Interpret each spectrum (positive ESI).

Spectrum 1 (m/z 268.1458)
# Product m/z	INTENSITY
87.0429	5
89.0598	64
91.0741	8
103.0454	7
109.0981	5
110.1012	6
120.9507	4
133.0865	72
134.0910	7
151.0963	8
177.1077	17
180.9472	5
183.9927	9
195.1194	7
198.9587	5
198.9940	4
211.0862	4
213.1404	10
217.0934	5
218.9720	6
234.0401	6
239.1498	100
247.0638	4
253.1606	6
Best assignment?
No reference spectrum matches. Formula: undetermined. RT = 2.5 min

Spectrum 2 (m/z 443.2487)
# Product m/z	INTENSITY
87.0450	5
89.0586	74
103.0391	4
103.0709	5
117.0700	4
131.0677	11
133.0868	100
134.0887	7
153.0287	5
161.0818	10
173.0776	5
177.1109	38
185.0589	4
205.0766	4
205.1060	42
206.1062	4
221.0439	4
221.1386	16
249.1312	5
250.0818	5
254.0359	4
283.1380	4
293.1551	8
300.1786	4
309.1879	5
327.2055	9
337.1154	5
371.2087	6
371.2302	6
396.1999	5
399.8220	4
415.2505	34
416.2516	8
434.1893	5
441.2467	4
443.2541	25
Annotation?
Likely formula C19H38O11 ([M+H]+, ion C19H39O11+). A better scan would help confirm this. (p = 0.74). RT = 3.0 min.
Chance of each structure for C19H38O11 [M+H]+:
  O=C(O)CCOCCOCCOCCOCCOCCOCCOCCOCCO 0.31
  COC(=O)COCCOCCOCCOCCOCCOCCOCCOCCO 0.07
  none of these 0.62
Peak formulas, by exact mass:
  89.0586 C4H9O2+
  103.0391 C4H7O3+
  117.0700 C9H9+
  185.0589 C12H9O2+
  205.1060 C9H17O5+
  221.1386 C10H21O5+
  249.1312 C11H21O6+ loss of C8H18O5
  283.1380 C11H23O8+ loss of C8H16O3
  415.2505 C18H39O10+ loss of CO

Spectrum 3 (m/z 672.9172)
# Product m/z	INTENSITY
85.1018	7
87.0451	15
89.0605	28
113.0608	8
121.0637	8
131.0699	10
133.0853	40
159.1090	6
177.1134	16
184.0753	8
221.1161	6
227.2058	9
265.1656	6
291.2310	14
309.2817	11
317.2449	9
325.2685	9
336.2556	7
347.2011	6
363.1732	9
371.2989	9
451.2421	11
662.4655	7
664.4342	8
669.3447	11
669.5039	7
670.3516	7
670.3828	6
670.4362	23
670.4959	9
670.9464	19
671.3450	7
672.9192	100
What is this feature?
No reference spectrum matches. Formula: undetermined. By mass alone: 89.0605 C4H9O2+, 85.1018 C6H13+. Often a marker: 89.0605 (polyethylene glycol unit); isomers are possible. RT = 6.5 min

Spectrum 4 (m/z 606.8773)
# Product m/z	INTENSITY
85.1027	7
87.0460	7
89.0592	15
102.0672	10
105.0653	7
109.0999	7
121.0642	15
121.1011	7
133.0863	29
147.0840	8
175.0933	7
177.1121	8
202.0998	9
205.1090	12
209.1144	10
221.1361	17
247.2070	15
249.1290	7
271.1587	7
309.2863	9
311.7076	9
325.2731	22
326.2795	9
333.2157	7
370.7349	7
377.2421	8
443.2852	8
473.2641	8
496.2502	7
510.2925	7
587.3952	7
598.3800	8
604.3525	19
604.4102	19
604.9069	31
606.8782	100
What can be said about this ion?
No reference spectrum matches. Formula: undetermined. By mass alone: 121.1011 C9H13+, 105.0653 C3H9N2O2+, 89.0592 C4H9O2+. Often a marker: 89.0592 (polyethylene glycol unit); isomers are possible. RT = 6.6 min

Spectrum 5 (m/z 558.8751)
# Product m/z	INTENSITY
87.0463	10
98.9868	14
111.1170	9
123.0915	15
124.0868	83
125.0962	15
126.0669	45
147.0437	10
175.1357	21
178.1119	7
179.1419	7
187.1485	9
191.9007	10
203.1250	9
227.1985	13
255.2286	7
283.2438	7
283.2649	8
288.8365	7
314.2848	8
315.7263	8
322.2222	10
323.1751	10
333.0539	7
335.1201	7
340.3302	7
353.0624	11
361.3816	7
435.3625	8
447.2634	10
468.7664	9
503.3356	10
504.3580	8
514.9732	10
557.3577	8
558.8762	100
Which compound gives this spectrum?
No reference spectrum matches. Formula: undetermined. By mass alone: 125.0962 C8H13O+, 123.0915 C7H11N2+, 111.1170 C8H15+. RT = 9.1 min

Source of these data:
Sample origin: Homo sapiens
MS platform: maXis
Study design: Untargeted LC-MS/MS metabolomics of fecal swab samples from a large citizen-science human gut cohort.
Material: feces
Clinical group: healthy
Extract: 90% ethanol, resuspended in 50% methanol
Project: AmericanGut3K dataset
MassIVE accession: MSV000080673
